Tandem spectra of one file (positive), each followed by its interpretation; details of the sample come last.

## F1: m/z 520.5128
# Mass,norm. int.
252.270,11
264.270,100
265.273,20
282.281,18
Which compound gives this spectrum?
Likely the lipid Cer 34:1;O2 (C34H67NO3, [M+H-H2O]+). Estimated probability 0.72. Eluted at 10.8 min.
Annotated peaks: 282.281: C18H36NO+ | 264.270: C18H34N+ | 252.270: C17H34N+

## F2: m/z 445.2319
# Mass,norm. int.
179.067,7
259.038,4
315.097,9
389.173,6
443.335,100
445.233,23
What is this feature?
Ion formula probably C20H39NaO7P+. Some main peaks are unassigned, so the spectrum may be mixed. Eluted at 12.0 min.

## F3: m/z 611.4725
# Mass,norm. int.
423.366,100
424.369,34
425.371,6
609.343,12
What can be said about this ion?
Ion formula probably C39H63O5+. A better scan would help confirm this. Estimated probability 0.72. Eluted at 9.7 min.
Annotated peaks: 423.366: C30H47O+

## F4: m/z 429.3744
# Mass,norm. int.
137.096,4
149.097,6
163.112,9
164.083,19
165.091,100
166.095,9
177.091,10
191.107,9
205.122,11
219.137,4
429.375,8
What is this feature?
C29H49O2+; most likely C29H48O2 as [M+H]+. No structure assigned. Likely class: Prenol lipids. Estimated probability 0.74. Eluted at 10.7 min.
Annotated peaks: 429.375: C29H49O2+ precursor | 219.137: C14H19O2+ | 205.122: C13H17O2+ | 191.107: C12H15O2+ | 177.091: C11H13O2+ | 165.091: C10H13O2+ | 163.112: C11H15O+ | 149.097: C10H13O+ | 137.096: C9H13O+
Ranked candidates for C29H48O2 [M+H]+: C=C(C)CCCC(C)CCCC(C)CCCC1(C)CCc2c(C)c(O)c(C)c(C)c2O1: 30% | C=C(C)C(CCC(C)CCCC(C)C)CCC1(C)CCc2c(C)c(O)c(C)c(C)c2O1: 3% | not listed: 67%

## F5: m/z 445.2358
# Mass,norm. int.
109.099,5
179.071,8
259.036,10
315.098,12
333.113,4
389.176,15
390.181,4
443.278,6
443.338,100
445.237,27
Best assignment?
Ion formula probably C20H39NaO7P+. A better scan would help confirm this. Some main peaks are unassigned, so the spectrum may be mixed. Eluted at 9.9 min.

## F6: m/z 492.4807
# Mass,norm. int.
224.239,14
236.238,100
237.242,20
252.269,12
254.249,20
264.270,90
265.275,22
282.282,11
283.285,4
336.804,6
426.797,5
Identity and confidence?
A weak lead: Cer 32:1;O2, C32H63NO3, [M+H-H2O]+. Estimated probability 0.59. Eluted at 10.3 min.
Annotated peaks: 282.282: C18H36NO+ | 264.270: C18H34N+ | 254.249: C16H32NO+ | 252.269: C17H34N+ | 236.238: C16H30N+ | 224.239: C15H30N+

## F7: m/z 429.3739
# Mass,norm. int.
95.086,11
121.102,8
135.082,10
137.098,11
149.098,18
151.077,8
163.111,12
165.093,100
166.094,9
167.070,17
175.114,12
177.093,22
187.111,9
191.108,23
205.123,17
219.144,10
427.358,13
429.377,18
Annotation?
Ion formula probably C29H49O2+. Estimated probability 0.58. Eluted at 10.2 min.
Annotated peaks: 429.377: C29H49O2+ precursor | 205.123: C13H17O2+ | 191.108: C12H15O2+ | 187.111: C13H15O+ | 177.093: C11H13O2+ | 175.114: C12H15O+ | 165.093: C10H13O2+ | 163.111: C11H15O+ | 151.077: C9H11O2+ | 149.098: C10H13O+ | 137.098: C9H13O+ | 135.082: C9H11O+ | 121.102: C9H13+ | 95.086: C7H11+
Ranked candidates: Cc1c(C)c2c(c(C)c1O)C=CC(C)(CCCC(C)CCCC(C)CCCC(C)C)O2 as [M+H]+: 30% | Tocopherylquinone, CC1=C(C)C(=O)C(CCC(C)(O)CCCC(C)CCCC(C)CCCC(C)C)=C(C)C1=O as [M+H-H2O]+: 7% | not listed: 63%

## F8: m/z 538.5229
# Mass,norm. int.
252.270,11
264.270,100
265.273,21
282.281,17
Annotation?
Likely the lipid Cer 34:1;O2 (C34H67NO3, [M+H]+). A better scan would help confirm this. Estimated probability 0.71. Eluted at 10.8 min.
Annotated peaks: 282.281: C18H36NO+ | 264.270: C18H34N+ | 252.270: C17H34N+

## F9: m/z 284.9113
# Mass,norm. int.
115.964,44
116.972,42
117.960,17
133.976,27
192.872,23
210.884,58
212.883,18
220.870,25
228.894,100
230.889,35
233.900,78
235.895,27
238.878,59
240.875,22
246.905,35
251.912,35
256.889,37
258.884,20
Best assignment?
Reads as inorganic or metal-containing ion. Estimated probability 0.80. Eluted at 12.0 min.

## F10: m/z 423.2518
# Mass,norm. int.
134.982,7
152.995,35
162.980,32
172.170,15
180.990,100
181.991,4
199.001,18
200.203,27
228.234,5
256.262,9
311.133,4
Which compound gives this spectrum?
[M+H]+ of C20H39O7P; best candidate, uncertain: dibutyl 2-dibutoxyphosphorylbutanedioate, CCCCOC(=O)CC(C(=O)OCCCC)P(=O)(OCCCC)OCCCC. Estimated probability 0.61. Eluted at 10.9 min.
Annotated peaks: 180.990: C4H6O6P+ | 162.980: C4H4O5P+ | 152.995: C3H6O5P+
Ranked candidates for C20H39O7P [M+H]+: dibutyl 2-dibutoxyphosphorylbutanedioate, CCCCOC(=O)CC(C(=O)OCCCC)P(=O)(OCCCC)OCCCC: 61% | not listed: 39%

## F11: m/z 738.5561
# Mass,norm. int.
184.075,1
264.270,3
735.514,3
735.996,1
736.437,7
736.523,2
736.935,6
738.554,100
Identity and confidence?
Composition C40H77NNaO9+; not identified further. This ion alone may not settle the call. Eluted at 9.8 min.

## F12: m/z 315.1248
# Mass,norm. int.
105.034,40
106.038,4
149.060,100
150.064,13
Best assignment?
Likely Diethylene glycol dibenzoate, O=C(OCCOCCOC(=O)c1ccccc1)c1ccccc1 or a close isomer (C18H18O5, [M+H]+). Estimated probability 0.89. Eluted at 10.0 min.
Annotated peaks: 149.060: C9H9O2+ | 105.034: C7H5O+
Ranked candidates for C18H18O5 [M+H]+: Diethylene glycol dibenzoate, O=C(OCCOCCOC(=O)c1ccccc1)c1ccccc1: 45% | not listed: 55%

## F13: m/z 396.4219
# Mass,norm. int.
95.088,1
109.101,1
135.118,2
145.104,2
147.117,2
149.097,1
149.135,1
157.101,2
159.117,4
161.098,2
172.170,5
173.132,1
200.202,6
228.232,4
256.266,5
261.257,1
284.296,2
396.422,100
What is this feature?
Ion formula probably C26H54NO+. Eluted at 10.3 min.

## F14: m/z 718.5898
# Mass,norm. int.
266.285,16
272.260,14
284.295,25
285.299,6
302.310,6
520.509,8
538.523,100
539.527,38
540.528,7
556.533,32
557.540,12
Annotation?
A weak lead: HexCer 34:0;O3, C40H79NO9, [M+H]+. Estimated probability 0.69. Eluted at 10.0 min.
Annotated peaks: 556.533: C34H70NO4+ | 538.523: C34H68NO3+ | 520.509: C34H66NO2+ | 284.295: C18H38NO+ | 272.260: C16H34NO2+ | 266.285: C18H36N+

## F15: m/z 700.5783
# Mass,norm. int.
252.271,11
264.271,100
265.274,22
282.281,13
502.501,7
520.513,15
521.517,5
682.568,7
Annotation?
A weak lead: HexCer 34:1;O2, C40H77NO8, [M+H]+. Estimated probability 0.62. Eluted at 10.0 min.
Annotated peaks: 682.568: C40H76NO7+ (loss of H2O) | 520.513: C34H66NO2+ | 502.501: C34H64NO+ | 282.281: C18H36NO+ | 264.271: C18H34N+ | 252.271: C17H34N+

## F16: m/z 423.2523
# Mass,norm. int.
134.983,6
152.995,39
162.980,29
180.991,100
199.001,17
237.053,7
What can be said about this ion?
C20H40O7P+; most likely C20H39O7P as [M+H]+. No structure assigned. A better scan would help confirm this. Estimated probability 0.84. Eluted at 10.3 min.
Annotated peaks: 237.053: C8H14O6P+ | 199.001: C4H8O7P+ | 180.991: C4H6O6P+ | 162.980: C4H4O5P+ | 152.995: C3H6O5P+ | 134.983: C3H4O4P+
Ranked candidates for C20H39O7P [M+H]+: dibutyl 2-dibutoxyphosphorylbutanedioate, CCCCOC(=O)CC(C(=O)OCCCC)P(=O)(OCCCC)OCCCC: 30% | (1,4-dioctoxy-1,4-dioxobutan-2-yl)phosphonic acid, CCCCCCCCOC(=O)CC(C(=O)OCCCCCCCC)P(=O)(O)O: 11% | not listed: 59%

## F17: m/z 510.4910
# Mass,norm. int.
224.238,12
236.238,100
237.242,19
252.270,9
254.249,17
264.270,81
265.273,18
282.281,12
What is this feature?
A weak lead: Cer 32:1;O2, C32H63NO3, [M+H]+. A better scan would help confirm this. Estimated probability 0.61. Eluted at 10.3 min.
Annotated peaks: 282.281: C18H36NO+ | 264.270: C18H34N+ | 254.249: C16H32NO+ | 252.270: C17H34N+ | 236.238: C16H30N+ | 224.238: C15H30N+

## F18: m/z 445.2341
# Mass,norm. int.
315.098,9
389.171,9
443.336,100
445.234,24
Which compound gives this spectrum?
Ion formula probably C20H39NaO7P+. Some main peaks are unassigned, so the spectrum may be mixed. Eluted at 11.1 min.

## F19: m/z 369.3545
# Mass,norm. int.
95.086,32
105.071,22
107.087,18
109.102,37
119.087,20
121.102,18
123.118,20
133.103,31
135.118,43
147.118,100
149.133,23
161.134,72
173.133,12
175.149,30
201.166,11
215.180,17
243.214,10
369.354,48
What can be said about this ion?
C27H45+; most likely C27H48O2 as [M+H-2H2O]+. No structure assigned. Likely class: Steroids and steroid derivatives. A better scan would help confirm this. Estimated probability 0.74. Eluted at 10.5 min.
Annotated peaks: 369.354: C27H45+ precursor | 243.214: C18H27+ | 215.180: C16H23+ | 201.166: C15H21+ | 175.149: C13H19+ | 173.133: C13H17+ | 161.134: C12H17+ | 149.133: C11H17+ | 147.118: C11H15+ | 135.118: C10H15+ | 133.103: C10H13+ | 123.118: C9H15+ | 121.102: C9H13+ | 119.087: C9H11+ | 109.102: C8H13+ | 107.087: C8H11+ | 105.071: C8H9+ | 95.086: C7H11+
Ranked candidates for C27H48O2 [M+H-2H2O]+: 5-beta-cholestan-3-beta,6-beta-diol, CC(C)CCCC(C)C1CCC2C3CC(O)C4CC(O)CCC4(C)C3CCC12C: 10% | CC(C)CCCC(C)C1CCC2C3CCC4CC(O)CC(O)C4(C)C3CCC12C: 5% | 5beta-cholestane-3alpha,7alpha-diol, CC(C)CCCC(C)C1CCC2C3C(O)CC4CC(O)CCC4(C)C3CCC12C: 4% | 5alpha-Hydroxycholesterol, CC(C)CCCC(C)C1CCC2C3CCC4(O)CC(O)CCC4(C)C3CCC12C: 4% | not listed: 77%

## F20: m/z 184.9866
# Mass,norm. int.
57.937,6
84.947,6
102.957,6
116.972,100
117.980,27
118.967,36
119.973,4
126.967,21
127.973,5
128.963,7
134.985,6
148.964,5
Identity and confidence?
Reads as inorganic or metal-containing ion. Estimated probability 0.80. Eluted at 11.7 min.

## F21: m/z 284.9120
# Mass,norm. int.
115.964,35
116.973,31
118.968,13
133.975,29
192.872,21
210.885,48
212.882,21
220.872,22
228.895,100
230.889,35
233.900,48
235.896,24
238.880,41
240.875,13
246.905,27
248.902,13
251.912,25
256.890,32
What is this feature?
Reads as inorganic or metal-containing ion. Estimated probability 0.80. Eluted at 11.4 min.

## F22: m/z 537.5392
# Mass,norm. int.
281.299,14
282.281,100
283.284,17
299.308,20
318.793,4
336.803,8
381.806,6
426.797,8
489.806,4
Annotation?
Tentatively N-[2-(hexadecanoylamino)ethyl]hexadecanamide, CCCCCCCCCCCCCCCC(=O)NCCNC(=O)CCCCCCCCCCCCCCC or a related isomer (C34H68N2O2, [M+H]+). Likely class: Fatty Acyls. Estimated probability 0.66. Eluted at 11.3 min.
Annotated peaks: 299.308: C18H39N2O+ | 282.281: C18H36NO+ | 281.299: C18H37N2+
Ranked candidates for C34H68N2O2 [M+H]+: N-[2-(hexadecanoylamino)ethyl]hexadecanamide, CCCCCCCCCCCCCCCC(=O)NCCNC(=O)CCCCCCCCCCCCCCC: 66% | not listed: 34%

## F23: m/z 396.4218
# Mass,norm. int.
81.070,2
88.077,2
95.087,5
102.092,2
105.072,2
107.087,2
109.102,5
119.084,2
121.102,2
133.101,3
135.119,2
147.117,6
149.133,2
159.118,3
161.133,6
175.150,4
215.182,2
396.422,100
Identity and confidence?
C26H54NO+; most likely C26H53NO as [M+H]+. No structure assigned. Eluted at 11.0 min.

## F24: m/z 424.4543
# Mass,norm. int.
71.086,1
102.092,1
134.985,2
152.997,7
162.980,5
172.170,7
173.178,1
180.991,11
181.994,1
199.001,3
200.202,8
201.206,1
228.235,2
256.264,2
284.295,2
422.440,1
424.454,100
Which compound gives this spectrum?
Composition C28H58NO+; not identified further. A better scan would help confirm this. Eluted at 10.9 min.

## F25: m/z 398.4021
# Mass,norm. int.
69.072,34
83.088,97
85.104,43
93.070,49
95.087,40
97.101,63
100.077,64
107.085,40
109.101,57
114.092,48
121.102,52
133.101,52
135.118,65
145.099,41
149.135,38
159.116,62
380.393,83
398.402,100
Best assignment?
Composition C25H52NO2+; not identified further. A better scan would help confirm this. Estimated probability 0.92. Eluted at 10.1 min.
Annotated peaks: 398.402: C25H52NO2+ precursor | 380.393: C25H50NO+ (loss of H2O) | 135.118: C10H15+ | 133.101: C10H13+ | 121.102: C9H13+ | 114.092: C6H12NO+ | 109.101: C8H13+ | 107.085: C8H11+ | 100.077: C5H10NO+ | 97.101: C7H13+ | 95.087: C7H11+ | 93.070: C7H9+ | 83.088: C6H11+

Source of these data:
Source: Homo sapiens
Acquired on: maXis
Preparation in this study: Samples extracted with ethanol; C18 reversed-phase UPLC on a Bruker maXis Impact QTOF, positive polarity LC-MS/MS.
Clinical group: healthy late preterm infant
Method: C18 RP-UPLC maXis Impact positive mode
Material: feces
MassIVE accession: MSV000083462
